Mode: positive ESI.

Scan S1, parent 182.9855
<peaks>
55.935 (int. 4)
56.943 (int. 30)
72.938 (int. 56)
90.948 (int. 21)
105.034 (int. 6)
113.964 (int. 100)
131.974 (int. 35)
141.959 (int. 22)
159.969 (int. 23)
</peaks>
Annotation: Reads as inorganic or metal-containing ion. tR 4.0 min.

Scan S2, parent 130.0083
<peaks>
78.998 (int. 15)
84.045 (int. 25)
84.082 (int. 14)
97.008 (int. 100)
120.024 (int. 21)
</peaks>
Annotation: Probably not a sample metabolite as such: aluminium adduct ion, AlC3H5NO3+. tR 4.0 min.

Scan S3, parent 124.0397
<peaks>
58.975 (int. 3)
96.045 (int. 11) = C5H6NO+ (loss of CO)
98.886 (int. 2)
112.040 (int. 27)
124.040 (int. 100) = C6H6NO2+ (precursor)
</peaks>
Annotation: Ion C6H6NO2+, likely [M+H]+ of C6H5NO2; structure open. This scan alone may not settle the call. tR 4.0 min.
Possible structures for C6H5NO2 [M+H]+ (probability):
- Picolinic acid, O=C(O)c1ccccn1, p=0.09
- 5-hydroxypyridine-2-carbaldehyde, O=Cc1ccc(O)cn1, p=0.03
- not listed, p=0.88

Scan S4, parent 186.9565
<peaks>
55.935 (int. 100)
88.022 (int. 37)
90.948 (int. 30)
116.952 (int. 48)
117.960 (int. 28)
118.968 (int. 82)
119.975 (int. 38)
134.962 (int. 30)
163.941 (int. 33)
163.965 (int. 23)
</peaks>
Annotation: Reads as inorganic or metal-containing ion. tR 4.0 min.

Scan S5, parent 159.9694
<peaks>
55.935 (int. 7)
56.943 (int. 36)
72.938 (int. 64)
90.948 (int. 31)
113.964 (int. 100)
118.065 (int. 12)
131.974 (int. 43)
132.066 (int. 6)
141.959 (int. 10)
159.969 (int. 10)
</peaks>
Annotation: Reads as inorganic or metal-containing ion. tR 4.0 min.

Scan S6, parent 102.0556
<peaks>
56.050 (int. 14) = C3H6N+ (loss of CH2O2)
56.966 (int. 39)
57.034 (int. 19) = C3H5O+ (loss of CH3NO)
60.045 (int. 11) = C2H6NO+ (loss of C2H2O)
74.061 (int. 11) = C3H8NO+ (loss of CO)
84.045 (int. 10) = C4H6NO+ (loss of H2O)
85.029 (int. 100) = C4H5O2+ (loss of NH3)
97.008 (int. 6)
102.056 (int. 19) = C4H8NO2+ (precursor)
</peaks>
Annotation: Ion C4H8NO2+, likely [M+H]+ of C4H7NO2; structure open. tR 4.0 min.
Possible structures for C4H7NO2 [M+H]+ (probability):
- Acetoacetamide, CC(=O)CC(N)=O, p=0.27
- not listed, p=0.73

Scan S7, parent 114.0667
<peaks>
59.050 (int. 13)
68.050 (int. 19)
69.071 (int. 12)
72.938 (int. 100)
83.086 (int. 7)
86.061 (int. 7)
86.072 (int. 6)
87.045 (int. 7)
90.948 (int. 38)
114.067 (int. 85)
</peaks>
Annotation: Ion formula probably C4H8N3O+. tR 4.0 min.

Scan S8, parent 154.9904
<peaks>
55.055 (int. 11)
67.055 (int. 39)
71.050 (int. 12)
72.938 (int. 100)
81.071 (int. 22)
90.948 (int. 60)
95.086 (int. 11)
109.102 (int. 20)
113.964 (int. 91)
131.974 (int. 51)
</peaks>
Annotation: Probably not a sample metabolite as such: iron adduct ion, FeC4H7N2O+. tR 4.0 min.

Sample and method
Organism: Mus musculus
Instrument: Q Exactive
Preparation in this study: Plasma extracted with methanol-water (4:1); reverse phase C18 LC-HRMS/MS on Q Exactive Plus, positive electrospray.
Sample metadata: extract: methanol-water (4:1); method: C18 positive, Q Exactive Plus; health: healthy; treatment: control diet; material: blood plasma; strain: C57Bl/6j
Data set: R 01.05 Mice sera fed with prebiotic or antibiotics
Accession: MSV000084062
